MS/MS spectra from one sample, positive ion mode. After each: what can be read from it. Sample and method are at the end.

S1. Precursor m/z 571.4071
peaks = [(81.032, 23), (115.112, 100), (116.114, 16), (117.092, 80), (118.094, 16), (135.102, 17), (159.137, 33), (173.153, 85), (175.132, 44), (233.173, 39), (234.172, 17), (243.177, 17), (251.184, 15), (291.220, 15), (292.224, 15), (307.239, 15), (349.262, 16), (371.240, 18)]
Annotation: Candidate ion formulas, none certain: C32H60O6P+ (92% of fragment height). Eluted at 46 s.

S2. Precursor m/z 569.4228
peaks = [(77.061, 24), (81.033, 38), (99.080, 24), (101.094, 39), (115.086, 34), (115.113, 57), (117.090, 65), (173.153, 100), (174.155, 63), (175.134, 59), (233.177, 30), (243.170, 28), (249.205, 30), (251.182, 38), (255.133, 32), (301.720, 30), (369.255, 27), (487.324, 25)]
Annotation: Fragments with one fitting formula: 115.086 C5H11N2O+, 77.061 C3H9O2+. Eluted at 46 s.

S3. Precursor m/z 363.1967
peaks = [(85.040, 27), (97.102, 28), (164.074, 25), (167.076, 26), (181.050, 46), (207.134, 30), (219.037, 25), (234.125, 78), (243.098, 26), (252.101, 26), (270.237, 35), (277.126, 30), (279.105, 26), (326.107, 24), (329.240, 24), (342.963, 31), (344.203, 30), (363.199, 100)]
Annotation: Fragments with one fitting formula: 97.102 C7H13+, 85.040 C3H5N2O+. Eluted at 159 s.

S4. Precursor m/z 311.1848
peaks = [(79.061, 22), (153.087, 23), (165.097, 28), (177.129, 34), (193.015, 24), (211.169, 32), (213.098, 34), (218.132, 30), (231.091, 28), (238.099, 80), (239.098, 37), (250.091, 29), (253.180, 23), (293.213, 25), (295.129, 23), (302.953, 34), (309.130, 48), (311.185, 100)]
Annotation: Best ion formula, uncertain: C17H27O5+. This spectrum alone may not be enough to confirm it. Some main peaks are unassigned, so the spectrum may be mixed. Eluted at 231 s.

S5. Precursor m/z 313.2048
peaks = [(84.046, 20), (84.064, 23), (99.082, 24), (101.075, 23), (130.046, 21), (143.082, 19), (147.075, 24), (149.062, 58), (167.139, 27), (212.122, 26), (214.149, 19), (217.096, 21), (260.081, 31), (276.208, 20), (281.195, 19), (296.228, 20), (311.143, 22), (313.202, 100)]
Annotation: Fragments with one fitting formula: 147.075 C5H11N2O3+, 84.046 C4H6NO+. Possible markers: 84.046 (glutamate or glutamine fragment). Eluted at 256 s.

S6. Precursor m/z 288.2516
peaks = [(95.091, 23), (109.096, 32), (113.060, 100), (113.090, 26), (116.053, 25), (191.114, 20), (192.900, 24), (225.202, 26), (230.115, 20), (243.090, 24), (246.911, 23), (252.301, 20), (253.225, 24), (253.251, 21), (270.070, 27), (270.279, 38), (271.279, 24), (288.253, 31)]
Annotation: Best ion formula, uncertain: C16H34NO3+. This scan alone may not settle the call. Some main peaks are unassigned, so the spectrum may be mixed. Eluted at 316 s.

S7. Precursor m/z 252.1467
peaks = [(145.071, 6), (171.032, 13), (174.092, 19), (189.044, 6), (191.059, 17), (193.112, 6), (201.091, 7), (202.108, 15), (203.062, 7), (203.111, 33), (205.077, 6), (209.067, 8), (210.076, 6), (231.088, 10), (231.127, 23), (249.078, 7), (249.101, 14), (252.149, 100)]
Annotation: Not annotated. Eluted at 321 s.

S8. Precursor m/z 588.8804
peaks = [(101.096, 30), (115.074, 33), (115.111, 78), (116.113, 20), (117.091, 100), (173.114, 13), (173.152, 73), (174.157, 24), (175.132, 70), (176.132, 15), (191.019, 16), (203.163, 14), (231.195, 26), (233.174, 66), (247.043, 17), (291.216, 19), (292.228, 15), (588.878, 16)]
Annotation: No confident match or formula. Eluted at 515 s.

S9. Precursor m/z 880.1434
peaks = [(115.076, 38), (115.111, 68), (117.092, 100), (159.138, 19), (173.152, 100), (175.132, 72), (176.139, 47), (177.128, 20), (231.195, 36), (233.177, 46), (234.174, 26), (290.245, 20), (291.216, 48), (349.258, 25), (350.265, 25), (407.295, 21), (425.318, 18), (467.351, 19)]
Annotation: Not annotated. Eluted at 566 s.

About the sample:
Source: Homo sapiens
MS platform: maXis
Sample: material: skin swab, armpit; method: reverse phase C18, positive ESI, Maxis Impact II; clinical group: healthy; time: Week 4
Dataset: Lululemon clothes study
MassIVE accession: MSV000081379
